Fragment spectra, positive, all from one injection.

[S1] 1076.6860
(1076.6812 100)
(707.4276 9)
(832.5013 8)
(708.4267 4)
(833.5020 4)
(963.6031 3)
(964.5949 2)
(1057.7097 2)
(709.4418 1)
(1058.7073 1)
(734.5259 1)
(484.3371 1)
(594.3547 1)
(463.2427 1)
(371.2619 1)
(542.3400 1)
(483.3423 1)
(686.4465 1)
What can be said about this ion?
Tentatively CCC(C)CCCCCCCCC(O)CC(=O)NC(CCC(=O)O)C(=O)NC(CC(C)C)C(=O)NC(CC(C)C)C(=O)NC(C(=O)NC(CC(=O)O)C(=O)NC(CC(C)C)C(=O)NC(CC(C)C)C(=O)O)C(C)C or a related isomer (C53H95N7O14, [M+Na]+). Likely class: Carboxylic acids and derivatives. This ion alone may not settle the call. (p = 0.52). It comes off at 1661 s.

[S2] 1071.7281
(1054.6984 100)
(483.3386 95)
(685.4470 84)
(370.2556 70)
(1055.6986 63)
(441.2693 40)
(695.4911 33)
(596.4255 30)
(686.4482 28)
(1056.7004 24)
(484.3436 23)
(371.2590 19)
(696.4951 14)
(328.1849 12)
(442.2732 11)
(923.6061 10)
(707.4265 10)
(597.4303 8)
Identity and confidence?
Ion C53H99N8O14+, likely [M+NH4]+ of C53H95N7O14; structure open. (p = 0.72). It comes off at 1662 s.
Annotated peaks: 1054.6984 C53H96N7O14+ | 1055.6986 C52H95N8O14+
Candidates for C53H95N7O14 [M+NH4]+, with the chance of each: Gageostatin B, CCC(C)CC(C)CCCCCC(O)CC(=O)NC(CCC(=O)O)C(=O)NC(CC(C)C)C(=O)NC(CC(C)C)C(=O)NC(C(=O)NC(CC(=O)O)C(=O)NC(CC(C)C)C(=O)NC(CC(C)C)C(=O)O)C(C)C 0.08 | CC(C)CCCCCCCCCC(O)CC(=O)NC(CCC(=O)O)C(=O)NC(CC(C)C)C(=O)NC(CC(C)C)C(=O)NC(C(=O)NC(CC(=O)O)C(=O)NC(CC(C)C)C(=O)NC(CC(C)C)C(=O)O)C(C)C 0.05 | CCC(C)CCCCCCCCC(O)CC(=O)NC(CCC(=O)O)C(=O)NC(CC(C)C)C(=O)NC(CC(C)C)C(=O)NC(C(=O)NC(CC(=O)O)C(=O)NC(CC(C)C)C(=O)NC(CC(C)C)C(=O)O)C(C)C 0.04 | none of these 0.83

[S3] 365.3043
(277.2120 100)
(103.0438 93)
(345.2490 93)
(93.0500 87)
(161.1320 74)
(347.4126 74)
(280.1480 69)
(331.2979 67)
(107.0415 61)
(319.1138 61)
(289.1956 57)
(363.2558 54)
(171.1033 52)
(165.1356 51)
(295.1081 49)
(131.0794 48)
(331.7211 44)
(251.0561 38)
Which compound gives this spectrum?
Fragments with one fitting formula: 131.0794 C5H11N2O2+. It comes off at 1665 s.

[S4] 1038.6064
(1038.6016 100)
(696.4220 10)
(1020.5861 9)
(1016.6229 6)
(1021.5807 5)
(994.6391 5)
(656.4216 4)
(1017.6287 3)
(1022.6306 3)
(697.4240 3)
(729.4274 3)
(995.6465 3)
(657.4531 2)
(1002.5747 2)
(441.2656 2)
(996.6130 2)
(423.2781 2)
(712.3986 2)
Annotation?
Precursor loses NH3 to 1021.5807, H2O to 1020.5861, 2 H2O to 1002.5747. It comes off at 1685 s.

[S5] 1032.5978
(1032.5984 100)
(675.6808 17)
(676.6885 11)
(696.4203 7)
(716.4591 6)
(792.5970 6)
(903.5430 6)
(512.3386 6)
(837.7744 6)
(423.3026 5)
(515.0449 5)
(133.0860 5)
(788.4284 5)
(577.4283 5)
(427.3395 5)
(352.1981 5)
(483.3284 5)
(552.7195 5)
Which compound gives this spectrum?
Ion C50H87KN7O13+, likely [M+K]+ of C50H87N7O13; structure open. This ion alone may not settle the call. (p = 0.70). It comes off at 1688 s.

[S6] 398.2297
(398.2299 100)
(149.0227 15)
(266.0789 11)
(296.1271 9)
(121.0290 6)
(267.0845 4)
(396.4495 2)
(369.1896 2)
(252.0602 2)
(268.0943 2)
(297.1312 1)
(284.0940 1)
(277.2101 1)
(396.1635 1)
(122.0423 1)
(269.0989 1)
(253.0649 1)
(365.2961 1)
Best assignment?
[M+H]+ of C24H31NO4; best candidate, uncertain: Diethylamino hydroxybenzoyl hexyl benzoate, CCCCCCOC(=O)c1ccccc1C(=O)c1ccc(N(CC)CC)cc1O. Likely class: Benzene and substituted derivatives. (p = 0.51). It comes off at 1693 s.
Annotated peaks: 121.0290 C7H5O2+ | 122.0423 C3H8NO4+ | 149.0227 C8H5O3+ | 268.0943 C16H14NO3+ | 296.1271 C18H18NO3+ | 398.2299 C24H32NO4+ precursor
Candidates for C24H31NO4 [M+H]+, with the chance of each: Diethylamino hydroxybenzoyl hexyl benzoate, CCCCCCOC(=O)c1ccccc1C(=O)c1ccc(N(CC)CC)cc1O 0.51 | none of these 0.49

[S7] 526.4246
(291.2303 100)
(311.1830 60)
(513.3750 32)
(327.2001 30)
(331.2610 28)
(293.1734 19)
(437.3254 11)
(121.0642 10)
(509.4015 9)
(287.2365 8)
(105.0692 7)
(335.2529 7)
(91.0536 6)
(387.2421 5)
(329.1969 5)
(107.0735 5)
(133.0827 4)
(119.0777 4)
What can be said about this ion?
Best ion formula, uncertain: C27H60NO8+. Much of the strong signal is not assigned to this ion. It comes off at 1698 s.

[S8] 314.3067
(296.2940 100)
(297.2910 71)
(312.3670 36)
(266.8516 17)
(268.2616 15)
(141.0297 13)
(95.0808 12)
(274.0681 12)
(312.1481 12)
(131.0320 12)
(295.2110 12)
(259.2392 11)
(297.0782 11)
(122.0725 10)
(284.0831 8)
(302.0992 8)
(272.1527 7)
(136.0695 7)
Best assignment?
Best ion formula, uncertain: C19H40NO2+. Much of the strong signal is not assigned to this ion. It comes off at 1706 s.

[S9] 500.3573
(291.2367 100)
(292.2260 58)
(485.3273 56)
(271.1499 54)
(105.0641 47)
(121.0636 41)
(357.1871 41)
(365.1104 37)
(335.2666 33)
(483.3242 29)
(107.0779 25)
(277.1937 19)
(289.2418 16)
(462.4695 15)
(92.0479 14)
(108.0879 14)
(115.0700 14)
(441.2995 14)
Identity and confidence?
Precursor loses NH3 to 483.3242. Fragments with one fitting formula: 105.0641 C3H9N2O2+. It comes off at 1709 s.

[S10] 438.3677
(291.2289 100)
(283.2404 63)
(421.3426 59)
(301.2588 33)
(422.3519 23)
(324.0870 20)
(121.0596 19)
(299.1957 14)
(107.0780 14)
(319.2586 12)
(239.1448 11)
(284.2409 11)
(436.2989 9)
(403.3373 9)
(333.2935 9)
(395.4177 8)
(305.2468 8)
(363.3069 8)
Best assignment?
Ranked ion formulas (unconfirmed): C25H48N3O3+ 0.79. Top candidate: [M+H]+ of C25H47N3O3. Under C25H48N3O3+: fragment formulas: 421.3426 C25H45N2O3+, 319.2586 C21H35O2+, 305.2468 C20H33O2+, 291.2289 C19H31O2+, 121.0596 C3H9N2O3+. It comes off at 1716 s.

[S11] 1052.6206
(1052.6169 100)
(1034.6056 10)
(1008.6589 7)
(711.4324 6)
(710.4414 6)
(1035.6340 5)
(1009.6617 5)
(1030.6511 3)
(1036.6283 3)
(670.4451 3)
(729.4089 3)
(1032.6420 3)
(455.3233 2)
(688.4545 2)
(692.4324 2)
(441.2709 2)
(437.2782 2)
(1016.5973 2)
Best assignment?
Precursor loses H2O to 1034.6056, 2 H2O to 1016.5973. It comes off at 1731 s.

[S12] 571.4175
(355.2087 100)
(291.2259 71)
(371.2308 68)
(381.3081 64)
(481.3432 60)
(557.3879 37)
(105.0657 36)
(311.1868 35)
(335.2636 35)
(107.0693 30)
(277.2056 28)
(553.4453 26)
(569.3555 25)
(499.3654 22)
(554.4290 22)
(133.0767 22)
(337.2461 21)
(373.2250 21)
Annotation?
Best ion formula, uncertain: C32H59O8+. This ion alone may not settle the call. Much of the strong signal is not assigned to this ion. It comes off at 1748 s.

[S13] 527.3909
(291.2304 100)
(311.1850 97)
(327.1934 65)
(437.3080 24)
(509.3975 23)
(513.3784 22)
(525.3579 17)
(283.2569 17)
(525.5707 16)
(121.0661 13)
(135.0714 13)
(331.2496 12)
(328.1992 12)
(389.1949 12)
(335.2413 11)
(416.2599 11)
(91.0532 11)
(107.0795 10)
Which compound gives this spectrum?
Best ion formula, uncertain: C30H55O7+. This ion alone may not settle the call. (p = 0.59). It comes off at 1757 s.
Annotated peaks: 91.0532 C7H7+ | 121.0661 C8H9O+ | 291.2304 C19H31O2+ | 311.1850 C17H27O5+ | 331.2496 C18H35O5+ | 335.2413 C17H35O6+ | 513.3784 C29H53O7+

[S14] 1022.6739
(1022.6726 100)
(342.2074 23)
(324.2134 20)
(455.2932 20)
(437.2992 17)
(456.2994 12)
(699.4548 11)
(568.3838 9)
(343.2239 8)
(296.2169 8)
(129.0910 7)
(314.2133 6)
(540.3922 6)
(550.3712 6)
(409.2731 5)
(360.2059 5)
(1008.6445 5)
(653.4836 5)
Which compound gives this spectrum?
Best ion formula, uncertain: C52H92N7O13+. (p = 0.83). It comes off at 1773 s.
Annotated peaks: 129.0910 C7H13O2+ | 1008.6445 C51H90N7O13+ | 1022.6726 C52H92N7O13+ precursor

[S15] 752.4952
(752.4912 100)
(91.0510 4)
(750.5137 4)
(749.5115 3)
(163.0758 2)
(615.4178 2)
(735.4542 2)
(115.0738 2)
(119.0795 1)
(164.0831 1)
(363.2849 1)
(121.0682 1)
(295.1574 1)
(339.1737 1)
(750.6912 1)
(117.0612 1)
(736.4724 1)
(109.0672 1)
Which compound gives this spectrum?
Fragments with one fitting formula: 119.0795 C4H11N2O2+. It comes off at 1787 s.

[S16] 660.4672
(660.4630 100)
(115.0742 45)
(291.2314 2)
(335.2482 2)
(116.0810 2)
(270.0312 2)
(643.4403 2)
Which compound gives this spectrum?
Unknown. It comes off at 1796 s.

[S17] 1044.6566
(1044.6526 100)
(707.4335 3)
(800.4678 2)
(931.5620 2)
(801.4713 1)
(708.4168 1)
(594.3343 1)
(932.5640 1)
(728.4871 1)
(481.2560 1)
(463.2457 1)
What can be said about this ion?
Ion C52H91N7NaO13+, likely [M+Na]+ of C52H91N7O13; structure open. A better scan would help confirm this. (p = 0.72). It comes off at 1799 s.
Candidates for C52H91N7O13 [M+Na]+, with the chance of each: Surfactin B, CC(C)CCCCCCCCC1CC(=O)NC(CCC(=O)O)C(=O)NC(CC(C)C)C(=O)NC(CC(C)C)C(=O)NC(C(C)C)C(=O)NC(CC(=O)O)C(=O)NC(CC(C)C)C(=O)NC(CC(C)C)C(=O)O1 0.05 | Surfactin, CCCCCCCCCCCC1CC(=O)NC(CCC(=O)O)C(=O)NC(CC(C)C)C(=O)NC(CC(C)C)C(=O)NC(C(C)C)C(=O)NC(CC(=O)O)C(=O)NC(CC(C)C)C(=O)NC(CC(C)C)C(=O)O1 0.03 | [Leu4]Surfactin, CC(C)CCCCCCCC1CC(=O)NC(CCC(=O)O)C(=O)NC(CC(C)C)C(=O)NC(CC(C)C)C(=O)NC(CC(C)C)C(=O)NC(CC(=O)O)C(=O)NC(CC(C)C)C(=O)NC(CC(C)C)C(=O)O1 0.03 | none of these 0.89

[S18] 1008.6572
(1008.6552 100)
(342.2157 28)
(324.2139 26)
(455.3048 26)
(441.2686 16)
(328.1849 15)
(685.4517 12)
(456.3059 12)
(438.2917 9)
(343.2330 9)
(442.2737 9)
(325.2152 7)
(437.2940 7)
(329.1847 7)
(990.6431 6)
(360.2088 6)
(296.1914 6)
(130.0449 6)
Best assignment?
[M+H]+ of C51H89N7O13; probably Surfactin A, CC(C)CCCCCCCC1CC(=O)NC(CCC(=O)O)C(=O)NC(CC(C)C)C(=O)NC(CC(C)C)C(=O)NC(C(C)C)C(=O)NC(CC(=O)O)C(=O)NC(CC(C)C)C(=O)NC(CC(C)C)C(=O)O1 or a near isomer. Likely class: Peptidomimetics. (p = 0.75). It comes off at 1799 s.
Annotated peaks: 296.1914 C10H26N5O5+ | 990.6431 C51H88N7O12+ | 1008.6552 C51H90N7O13+ precursor
Candidates for C51H89N7O13 [M+H]+, with the chance of each: Surfactin A, CC(C)CCCCCCCC1CC(=O)NC(CCC(=O)O)C(=O)NC(CC(C)C)C(=O)NC(CC(C)C)C(=O)NC(C(C)C)C(=O)NC(CC(=O)O)C(=O)NC(CC(C)C)C(=O)NC(CC(C)C)C(=O)O1 0.43 | CCC(C)CCCCCCC1CC(=O)NC(CCC(=O)O)C(=O)NC(CC(C)C)C(=O)NC(CC(C)C)C(=O)NC(C(C)C)C(=O)NC(CC(=O)O)C(=O)NC(CC(C)C)C(=O)NC(CC(C)C)C(=O)O1 0.14 | none of these 0.43

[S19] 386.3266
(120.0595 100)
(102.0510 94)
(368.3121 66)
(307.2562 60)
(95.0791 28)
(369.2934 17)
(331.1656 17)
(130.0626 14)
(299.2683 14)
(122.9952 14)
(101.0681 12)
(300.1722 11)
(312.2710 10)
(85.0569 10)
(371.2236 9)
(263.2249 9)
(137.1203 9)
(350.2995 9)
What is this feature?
Composition C22H44NO4+; not identified further. Much of the strong signal is not assigned to this ion. It comes off at 1802 s.

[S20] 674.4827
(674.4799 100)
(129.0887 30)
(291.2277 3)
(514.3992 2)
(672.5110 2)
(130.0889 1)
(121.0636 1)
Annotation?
Best ion formula, uncertain: C36H68NO10+. (p = 0.55). It comes off at 1836 s.
Annotated peaks: 121.0636 C8H9O+ | 129.0887 C7H13O2+ | 291.2277 C19H31O2+ | 674.4799 C36H68NO10+ precursor

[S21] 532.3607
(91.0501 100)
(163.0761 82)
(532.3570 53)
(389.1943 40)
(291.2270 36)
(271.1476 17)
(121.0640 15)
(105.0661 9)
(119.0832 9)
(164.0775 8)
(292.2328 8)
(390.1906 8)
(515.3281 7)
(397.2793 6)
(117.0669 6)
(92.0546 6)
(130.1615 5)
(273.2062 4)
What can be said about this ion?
Ranked ion formulas (unconfirmed): C26H50N3O8+ 0.14. It comes off at 1837 s.

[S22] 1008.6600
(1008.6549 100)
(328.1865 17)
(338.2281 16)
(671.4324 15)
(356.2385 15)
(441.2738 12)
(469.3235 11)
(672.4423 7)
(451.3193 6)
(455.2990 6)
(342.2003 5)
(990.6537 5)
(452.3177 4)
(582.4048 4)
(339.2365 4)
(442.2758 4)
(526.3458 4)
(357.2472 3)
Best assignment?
Ion C51H90N7O13+, likely [M+H]+ of C51H89N7O13; structure open. Likely class: Peptidomimetics. (p = 0.75). It comes off at 1843 s.
Annotated peaks: 990.6537 C51H88N7O12+ | 1008.6549 C51H90N7O13+ precursor

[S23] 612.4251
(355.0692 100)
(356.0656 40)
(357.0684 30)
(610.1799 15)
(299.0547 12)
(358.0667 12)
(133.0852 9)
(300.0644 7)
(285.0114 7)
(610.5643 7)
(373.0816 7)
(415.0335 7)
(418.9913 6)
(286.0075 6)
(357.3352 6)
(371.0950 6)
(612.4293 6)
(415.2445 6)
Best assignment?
Reads as siloxane background ion. (p = 0.95). It comes off at 1846 s.

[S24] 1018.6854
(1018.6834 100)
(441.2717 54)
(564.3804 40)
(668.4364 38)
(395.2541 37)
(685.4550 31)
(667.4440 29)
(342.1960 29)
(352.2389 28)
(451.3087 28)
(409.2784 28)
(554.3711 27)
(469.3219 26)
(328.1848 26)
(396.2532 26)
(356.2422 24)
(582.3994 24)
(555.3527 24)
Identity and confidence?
Tentatively Surfactin C, CC(C)CCCCCCCCCC1CC(O)=NC(CCC(=O)O)C(O)=NC(CC(C)C)C(O)=NC(CC(C)C)C(O)=NC(C(C)C)C(O)=NC(CC(=O)O)C(O)=NC(CC(C)C)C(O)=NC(CC(C)C)C(=O)O1 or a related isomer (C53H93N7O13, [M+H-H2O]+). (p = 0.55). It comes off at 1857 s.
Candidates for C53H93N7O13 [M+H-H2O]+, with the chance of each: Surfactin C, CC(C)CCCCCCCCCC1CC(O)=NC(CCC(=O)O)C(O)=NC(CC(C)C)C(O)=NC(CC(C)C)C(O)=NC(C(C)C)C(O)=NC(CC(=O)O)C(O)=NC(CC(C)C)C(O)=NC(CC(C)C)C(=O)O1 0.25 | none of these 0.75

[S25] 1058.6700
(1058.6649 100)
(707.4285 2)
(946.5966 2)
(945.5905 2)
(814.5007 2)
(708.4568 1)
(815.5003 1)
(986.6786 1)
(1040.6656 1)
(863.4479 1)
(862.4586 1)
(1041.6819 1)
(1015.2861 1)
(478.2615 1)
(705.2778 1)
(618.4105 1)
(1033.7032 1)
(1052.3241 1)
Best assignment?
Ion C53H93N7NaO13+, likely [M+Na]+ of C53H93N7O13; structure open. Likely class: Peptidomimetics. (p = 0.97). It comes off at 1860 s.
Annotated peaks: 1040.6656 C53H91N7NaO12+ | 1058.6649 C53H93N7NaO13+ precursor
Candidates for C53H93N7O13 [M+Na]+, with the chance of each: Surfactin C, CC(C)CCCCCCCCCC1CC(O)=NC(CCC(=O)O)C(O)=NC(CC(C)C)C(O)=NC(CC(C)C)C(O)=NC(C(C)C)C(O)=NC(CC(=O)O)C(O)=NC(CC(C)C)C(O)=NC(CC(C)C)C(=O)O1 0.30 | CCC(C)CCCCCCCCC1CC(O)=NC(CCC(=O)O)C(O)=NC(CC(C)C)C(O)=NC(CC(C)C)C(O)=NC(C(C)C)C(O)=NC(CC(=O)O)C(O)=NC(CC(C)C)C(O)=NC(CC(C)C)C(=O)O1 0.05 | none of these 0.65

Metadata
Sample origin: Bacteria (unidentified marine isolate)
Acquired on: micrOTOF-Q II
Study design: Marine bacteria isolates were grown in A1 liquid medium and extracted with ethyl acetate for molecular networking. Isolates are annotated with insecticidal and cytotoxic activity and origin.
Material: bacterial culture extract
Method: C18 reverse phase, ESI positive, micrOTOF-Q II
Extract: ethyl acetate
Insecticidal activity class: C
Medium: A1 liquid medium
Project: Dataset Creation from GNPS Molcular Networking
